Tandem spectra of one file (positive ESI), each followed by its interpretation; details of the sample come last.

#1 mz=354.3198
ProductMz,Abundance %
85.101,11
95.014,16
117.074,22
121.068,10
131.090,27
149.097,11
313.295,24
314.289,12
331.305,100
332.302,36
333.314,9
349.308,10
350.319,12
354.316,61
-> By mass alone: 149.097 C10H13O+, 85.101 C6H13+. RT = 7.1 min

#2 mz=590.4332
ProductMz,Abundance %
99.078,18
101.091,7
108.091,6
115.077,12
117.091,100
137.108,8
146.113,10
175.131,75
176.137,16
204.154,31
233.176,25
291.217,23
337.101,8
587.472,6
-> By mass alone: 137.108 C8H13N2+, 117.091 C6H13O2+. RT = 7.4 min

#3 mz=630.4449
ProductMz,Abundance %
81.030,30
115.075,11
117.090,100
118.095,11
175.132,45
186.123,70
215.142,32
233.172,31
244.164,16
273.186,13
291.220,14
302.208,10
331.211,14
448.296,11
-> No confident match or formula. RT = 7.6 min

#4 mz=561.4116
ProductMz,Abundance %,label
77.059,6,C3H9O2+
87.044,5,C4H7O2+
115.075,5,C6H11O2+
117.090,100,C6H13O2+
118.094,12,
146.109,16,C11H14+•
164.932,5,
175.134,93,
204.153,10,
233.174,37,C12H25O4+
234.174,5,
291.216,18,C15H31O5+
559.126,5,
559.382,33,
-> Ion formula probably C34H57O6+. This scan alone may not settle the call. RT = 7.2 min

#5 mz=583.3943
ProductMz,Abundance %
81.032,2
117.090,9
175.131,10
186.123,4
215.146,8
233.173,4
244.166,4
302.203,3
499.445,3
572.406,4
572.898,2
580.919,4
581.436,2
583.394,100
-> Ion formula probably C34H56NaO6+. This ion alone may not settle the call. RT = 7.2 min

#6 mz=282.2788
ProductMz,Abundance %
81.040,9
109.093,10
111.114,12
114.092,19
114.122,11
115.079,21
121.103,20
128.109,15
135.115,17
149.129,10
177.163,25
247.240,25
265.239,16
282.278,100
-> Ion formula probably C18H36NO+. RT = 7.1 min

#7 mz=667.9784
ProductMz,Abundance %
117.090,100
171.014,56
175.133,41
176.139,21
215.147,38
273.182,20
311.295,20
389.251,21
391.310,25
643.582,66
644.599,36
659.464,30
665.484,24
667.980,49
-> Not annotated. RT = 7.7 min

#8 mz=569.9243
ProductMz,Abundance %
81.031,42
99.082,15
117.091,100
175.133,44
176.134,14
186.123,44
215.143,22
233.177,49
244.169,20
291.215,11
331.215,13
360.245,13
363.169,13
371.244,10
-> Unknown. RT = 7.2 min

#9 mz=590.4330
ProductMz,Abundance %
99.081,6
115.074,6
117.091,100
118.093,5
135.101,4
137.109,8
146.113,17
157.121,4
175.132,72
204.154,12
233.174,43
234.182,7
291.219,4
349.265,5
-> By mass alone: 117.091 C6H13O2+, 99.081 C6H11O+. RT = 7.4 min

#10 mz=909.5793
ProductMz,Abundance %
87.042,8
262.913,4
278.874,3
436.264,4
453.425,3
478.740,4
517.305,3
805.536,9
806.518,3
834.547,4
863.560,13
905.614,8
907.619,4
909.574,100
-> Neutral losses: C2H5NO2 to 834.547. RT = 7.1 min

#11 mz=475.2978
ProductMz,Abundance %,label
117.072,9,
153.000,10,
251.045,100,C12H12O4P+
252.050,21,
307.108,50,C16H20O4P+ (C12H24 lost)
308.111,18,
329.255,9,
363.173,67,C20H28O4P+ (C8H16 lost)
364.173,25,
419.232,90,C24H36O4P+ (C4H8 lost)
420.235,31,
472.330,18,
473.319,19,
475.299,56,precursor
-> Ion formula probably C28H44O4P+. RT = 7.2 min.
Ranked candidates for C28H43O4P [M+H]+: CC(C)(C)CC(C)(C)c1ccc(OP(=O)(O)Oc2ccc(C(C)(C)CC(C)(C)C)cc2)cc1 0.10; bis(2,4-ditert-butylphenyl) hydrogen phosphate, CC(C)(C)c1ccc(OP(=O)(O)Oc2ccc(C(C)(C)C)cc2C(C)(C)C)c(C(C)(C)C)c1 0.08; bis(4-octylphenyl) hydrogen phosphate, CCCCCCCCc1ccc(OP(=O)(O)Oc2ccc(CCCCCCCC)cc2)cc1 0.04; none of these 0.78

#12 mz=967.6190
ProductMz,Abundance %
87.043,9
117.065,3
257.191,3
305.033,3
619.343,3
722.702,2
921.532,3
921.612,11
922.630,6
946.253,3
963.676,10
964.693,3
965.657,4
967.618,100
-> Neutral losses: CH2O2 to 921.612. By mass alone: 87.043 C4H7O2+. RT = 7.3 min

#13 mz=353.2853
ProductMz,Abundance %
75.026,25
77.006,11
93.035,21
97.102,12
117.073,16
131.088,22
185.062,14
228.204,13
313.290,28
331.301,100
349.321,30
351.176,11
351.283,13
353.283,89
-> By mass alone: 97.102 C7H13+. RT = 7.5 min

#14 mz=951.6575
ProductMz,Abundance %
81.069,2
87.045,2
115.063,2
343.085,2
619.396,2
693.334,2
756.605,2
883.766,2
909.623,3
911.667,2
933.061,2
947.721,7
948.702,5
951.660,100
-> By mass alone: 87.045 C4H7O2+, 81.069 C6H9+. RT = 7.4 min

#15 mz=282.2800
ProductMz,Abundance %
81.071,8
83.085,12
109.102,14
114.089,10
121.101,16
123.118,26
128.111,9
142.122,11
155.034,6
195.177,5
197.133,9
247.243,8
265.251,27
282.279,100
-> The ion is C18H36NO+. RT = 7.1 min

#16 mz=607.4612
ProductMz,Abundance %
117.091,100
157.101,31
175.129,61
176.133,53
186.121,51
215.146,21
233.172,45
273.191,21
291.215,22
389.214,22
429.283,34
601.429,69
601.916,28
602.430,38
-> By mass alone: 157.101 C12H13+, 117.091 C6H13O2+. RT = 7.4 min

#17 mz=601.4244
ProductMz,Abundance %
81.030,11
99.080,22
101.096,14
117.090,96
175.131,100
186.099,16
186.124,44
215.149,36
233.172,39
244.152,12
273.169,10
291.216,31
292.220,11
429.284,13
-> Unassigned. RT = 7.4 min

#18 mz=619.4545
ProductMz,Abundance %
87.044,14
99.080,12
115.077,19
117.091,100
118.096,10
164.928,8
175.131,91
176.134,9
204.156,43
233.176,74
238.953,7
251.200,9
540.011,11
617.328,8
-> By mass alone: 87.044 C4H7O2+. RT = 7.6 min

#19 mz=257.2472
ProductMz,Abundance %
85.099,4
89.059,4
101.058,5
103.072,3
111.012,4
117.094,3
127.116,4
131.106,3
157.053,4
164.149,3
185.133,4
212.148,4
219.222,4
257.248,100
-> Ion formula probably C16H33O2+. RT = 7.5 min

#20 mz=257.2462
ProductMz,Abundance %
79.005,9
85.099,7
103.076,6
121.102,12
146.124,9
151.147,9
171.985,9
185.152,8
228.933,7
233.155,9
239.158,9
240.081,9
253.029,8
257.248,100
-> The ion is C16H33O2+. This scan alone may not settle the call. RT = 7.5 min

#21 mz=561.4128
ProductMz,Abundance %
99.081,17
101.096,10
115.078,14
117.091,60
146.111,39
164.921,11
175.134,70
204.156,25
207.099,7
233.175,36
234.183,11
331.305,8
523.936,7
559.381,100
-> Ion formula probably C34H57O6+. This scan alone may not settle the call. RT = 7.1 min

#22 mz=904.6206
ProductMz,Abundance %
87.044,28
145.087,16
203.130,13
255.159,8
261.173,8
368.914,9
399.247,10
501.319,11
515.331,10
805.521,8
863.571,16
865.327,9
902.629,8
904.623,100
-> By mass alone: 145.087 C7H13O3+, 87.044 C4H7O2+. RT = 7.1 min

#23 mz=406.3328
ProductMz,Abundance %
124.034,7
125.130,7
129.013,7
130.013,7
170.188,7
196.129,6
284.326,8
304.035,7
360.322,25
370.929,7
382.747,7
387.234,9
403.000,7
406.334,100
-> The ion is C25H44NO3+. This scan alone may not settle the call. RT = 7.7 min

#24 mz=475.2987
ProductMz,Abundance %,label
153.067,8,C5H14O3P+
175.017,10,
251.047,100,
252.050,22,
307.110,63,C16H20O4P+ (C12H24 lost)
308.114,14,
334.322,9,
363.172,98,C20H28O4P+ (C8H16 lost)
364.163,22,
373.200,8,
419.236,94,C24H36O4P+ (C4H8 lost)
420.235,26,
472.332,25,
473.294,9,
-> Ion formula probably C28H44O4P+. This scan alone may not settle the call. RT = 7.2 min.
Ranked candidates for C28H43O4P [M+H]+: CC(C)(C)CC(C)(C)c1ccc(OP(=O)(O)Oc2ccc(C(C)(C)CC(C)(C)C)cc2)cc1 0.16; bis(2,4-ditert-butylphenyl) hydrogen phosphate, CC(C)(C)c1ccc(OP(=O)(O)Oc2ccc(C(C)(C)C)cc2C(C)(C)C)c(C(C)(C)C)c1 0.09; bis(4-octylphenyl) hydrogen phosphate, CCCCCCCCc1ccc(OP(=O)(O)Oc2ccc(CCCCCCCC)cc2)cc1 0.05; 2-hexyldecyl diphenyl phosphate, CCCCCCCCC(CCCCCC)COP(=O)(Oc1ccccc1)Oc1ccccc1 0.03; none of these 0.67

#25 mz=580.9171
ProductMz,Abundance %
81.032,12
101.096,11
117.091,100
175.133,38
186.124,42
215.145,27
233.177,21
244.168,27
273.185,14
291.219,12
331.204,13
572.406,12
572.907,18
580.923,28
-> By mass alone: 117.091 C6H13O2+, 101.096 C6H13O+. RT = 7.2 min

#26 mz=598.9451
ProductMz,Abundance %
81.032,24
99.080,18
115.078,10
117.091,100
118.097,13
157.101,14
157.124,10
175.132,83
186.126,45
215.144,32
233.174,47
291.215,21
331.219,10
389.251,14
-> By mass alone: 157.101 C12H13+. RT = 7.4 min

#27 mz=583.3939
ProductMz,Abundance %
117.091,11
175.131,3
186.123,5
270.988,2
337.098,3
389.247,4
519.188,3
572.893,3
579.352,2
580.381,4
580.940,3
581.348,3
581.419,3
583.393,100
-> Ion formula probably C34H56NaO6+. This ion alone may not settle the call. RT = 7.1 min

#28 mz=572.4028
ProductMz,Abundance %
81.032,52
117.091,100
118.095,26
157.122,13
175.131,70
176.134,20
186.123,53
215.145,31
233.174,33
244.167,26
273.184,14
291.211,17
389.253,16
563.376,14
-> No annotation. RT = 7.2 min

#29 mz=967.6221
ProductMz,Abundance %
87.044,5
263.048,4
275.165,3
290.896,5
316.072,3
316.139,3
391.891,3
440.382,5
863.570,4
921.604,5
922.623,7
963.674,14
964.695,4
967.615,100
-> By mass alone: 87.044 C4H7O2+. RT = 7.2 min

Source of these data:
MS platform: maXis
Sample metadata: run type: blank
Title: Danone fermentation study
